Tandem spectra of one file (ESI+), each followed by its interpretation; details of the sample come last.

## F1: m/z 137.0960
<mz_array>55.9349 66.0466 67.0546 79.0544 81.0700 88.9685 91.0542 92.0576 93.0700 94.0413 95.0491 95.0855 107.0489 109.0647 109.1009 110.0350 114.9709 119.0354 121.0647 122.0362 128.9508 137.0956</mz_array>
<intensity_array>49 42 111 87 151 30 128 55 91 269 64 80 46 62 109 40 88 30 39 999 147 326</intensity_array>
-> Composition C9H13O+; not identified further. Retention 1.7 min.

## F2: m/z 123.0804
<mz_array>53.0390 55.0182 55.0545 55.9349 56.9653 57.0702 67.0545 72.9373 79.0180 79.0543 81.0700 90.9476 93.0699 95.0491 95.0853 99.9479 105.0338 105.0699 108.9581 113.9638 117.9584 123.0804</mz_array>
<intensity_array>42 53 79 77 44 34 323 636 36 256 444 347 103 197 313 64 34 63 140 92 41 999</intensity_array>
<label>"C4H5+ loss of C4H6O" "C3H3O+ loss of C5H8" "C4H7+ loss of C4H4O" "" "" "C4H9+ loss of C4H2O" "C5H7+ loss of C3H4O" "" "C5H3O+ loss of C3H8" "C6H7+ loss of C2H4O" "C6H9+ loss of C2H2O" "" "C7H9+ loss of CH2O" "C6H7O+ loss of C2H4" "C7H11+ loss of CO" "" "" "C8H9+ loss of H2O" "" "" "" "C8H11O+ precursor"</label>
-> Composition C8H11O+; not identified further. Confidence 1.00. Retention 1.7 min.

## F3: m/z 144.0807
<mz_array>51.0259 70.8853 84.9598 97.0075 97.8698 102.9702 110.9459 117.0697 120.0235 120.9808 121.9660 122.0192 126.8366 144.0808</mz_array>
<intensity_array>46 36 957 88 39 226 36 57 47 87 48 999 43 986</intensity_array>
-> Composition C10H10N+; not identified further. Possibly formed in the source. Much of the strong signal is not assigned to this ion. Retention 1.7 min.

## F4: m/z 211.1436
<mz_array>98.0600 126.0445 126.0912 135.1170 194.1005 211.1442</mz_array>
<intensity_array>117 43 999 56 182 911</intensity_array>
<label>"C5H8NO+" "" "C7H12NO+ loss of C4H7NO" "" "" "C11H19N2O2+ precursor"</label>
-> C11H19N2O2+; most likely C11H18N2O2 as [M+H]+. No structure assigned. A better scan would help confirm this. Confidence 0.81. Retention 1.7 min.
Chance of each structure for C11H18N2O2 [M+H]+: 0.24 1-[3-(2-oxopyrrolidin-1-yl)propyl]pyrrolidin-2-one, O=C1CCCN1CCCN1CCCC1=O | 0.04 C=CC(=O)N(C)CCCN(C)C(=O)C=C | 0.72 none of these

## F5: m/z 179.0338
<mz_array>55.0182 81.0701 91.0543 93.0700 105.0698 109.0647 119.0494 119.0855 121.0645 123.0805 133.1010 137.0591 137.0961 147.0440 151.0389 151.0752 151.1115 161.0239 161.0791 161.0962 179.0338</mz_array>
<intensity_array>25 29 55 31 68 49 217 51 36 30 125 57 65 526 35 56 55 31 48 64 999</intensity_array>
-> C9H7O4+; most likely C9H6O4 as [M+H]+. No structure assigned. Retention 1.8 min.

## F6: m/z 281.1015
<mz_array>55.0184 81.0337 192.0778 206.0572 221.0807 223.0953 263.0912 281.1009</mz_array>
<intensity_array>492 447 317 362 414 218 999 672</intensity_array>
<label>"C3H3O+" "C5H5O+" "C11H12O3+•" "C11H10O4+•" "C12H13O4+ loss of C2H4O2" "" "C14H15O5+ loss of H2O" "C14H17O6+ precursor"</label>
-> Composition C14H17O6+; not identified further. A better scan would help confirm this. Confidence 0.94. Retention 1.9 min.

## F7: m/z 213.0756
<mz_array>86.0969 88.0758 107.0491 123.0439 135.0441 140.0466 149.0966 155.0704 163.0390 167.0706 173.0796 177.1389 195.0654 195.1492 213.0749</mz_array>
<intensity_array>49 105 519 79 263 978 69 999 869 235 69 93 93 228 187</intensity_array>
<label>"" "" "C7H7O+" "C7H7O2+ loss of C3H6O3" "C8H7O2+ methylenedioxybenzyl or methoxybenzoyl" "C7H8O3+•" "" "C8H11O3+ from *c1cc(OC)c(O)c(OC)c1" "C9H7O3+ loss of CH6O2" "C9H11O3+ loss of CH2O2" "" "" "C10H11O4+ loss of H2O" "" "C10H13O5+ precursor"</label>
-> [M+H]+ of C10H12O5, probably Danielone, COc1cc(C(=O)CO)cc(OC)c1O. Confidence 0.75. Retention 1.9 min.
Chance of each structure for C10H12O5 [M+H]+: 0.75 Danielone, COc1cc(C(=O)CO)cc(OC)c1O | 0.25 none of these

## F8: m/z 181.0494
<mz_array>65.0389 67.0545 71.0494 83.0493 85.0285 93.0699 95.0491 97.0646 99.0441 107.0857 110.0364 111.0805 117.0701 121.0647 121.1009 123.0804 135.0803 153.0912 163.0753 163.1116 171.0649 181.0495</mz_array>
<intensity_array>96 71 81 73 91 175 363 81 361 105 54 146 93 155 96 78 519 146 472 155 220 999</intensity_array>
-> Composition C9H9O4+; not identified further. Retention 2.0 min.

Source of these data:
Source given for the study: environmental samples
MS platform: Q Exactive
Preparation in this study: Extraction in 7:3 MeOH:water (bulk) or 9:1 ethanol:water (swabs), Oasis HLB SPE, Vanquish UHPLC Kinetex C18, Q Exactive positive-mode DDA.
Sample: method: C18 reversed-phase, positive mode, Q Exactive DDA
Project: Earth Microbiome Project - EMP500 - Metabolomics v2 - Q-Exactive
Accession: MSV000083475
